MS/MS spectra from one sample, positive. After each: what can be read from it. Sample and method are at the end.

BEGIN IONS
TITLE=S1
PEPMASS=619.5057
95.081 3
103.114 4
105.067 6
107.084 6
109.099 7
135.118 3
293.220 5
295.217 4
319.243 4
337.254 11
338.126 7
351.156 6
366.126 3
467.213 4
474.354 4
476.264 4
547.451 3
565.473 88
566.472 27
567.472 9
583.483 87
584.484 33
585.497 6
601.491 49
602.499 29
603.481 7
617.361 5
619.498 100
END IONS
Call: Losses from the precursor: H2O to 601.491, 2 H2O to 583.483, 3 H2O to 565.473. Ranked ion formulas (unconfirmed): C37H67N2O5+ (91% of fragment height). The first would be C37H66N2O5 as [M+H]+. If C37H67N2O5+: fragments: 601.491 C37H65N2O4+, 583.483 C37H63N2O3+, 566.472 C34H64NO5+, 474.354 C29H48NO4+, 337.254 C24H33O+, 295.217 C20H27N2+, 293.220 C17H29N2O2+, 109.099 C8H13+, 107.084 C8H11+, 105.067 C3H9N2O2+. Eluted at 1249 s.

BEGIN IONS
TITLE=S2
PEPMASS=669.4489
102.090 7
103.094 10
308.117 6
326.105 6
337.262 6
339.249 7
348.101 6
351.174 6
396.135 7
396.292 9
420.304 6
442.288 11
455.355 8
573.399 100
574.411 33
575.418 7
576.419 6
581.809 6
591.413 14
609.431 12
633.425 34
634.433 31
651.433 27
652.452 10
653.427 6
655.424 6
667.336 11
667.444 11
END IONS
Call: Losses from the precursor: H2O to 651.433, 2 H2O to 633.425. Eluted at 1250 s.

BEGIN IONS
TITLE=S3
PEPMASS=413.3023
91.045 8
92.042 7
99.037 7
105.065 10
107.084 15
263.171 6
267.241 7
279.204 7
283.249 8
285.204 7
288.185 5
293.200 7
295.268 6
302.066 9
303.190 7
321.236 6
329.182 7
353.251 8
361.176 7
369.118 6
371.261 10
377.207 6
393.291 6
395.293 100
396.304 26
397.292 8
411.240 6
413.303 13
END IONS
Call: Tentative composition C27H41O3+. Possibly formed in the source. Eluted at 1250 s.
Fragment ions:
107.084 C8H11+
395.293 C27H39O2+ loss of H2O
413.303 C27H41O3+ (precursor)

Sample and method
Sample origin: Streptomyces fradiae
MS platform: micrOTOF-Q II
Sample: medium: A1 liquid medium; material: bacterial culture extract; insecticidal activity class: A; method: C18 reverse phase, ESI positive, micrOTOF-Q II; extract: ethyl acetate
Project: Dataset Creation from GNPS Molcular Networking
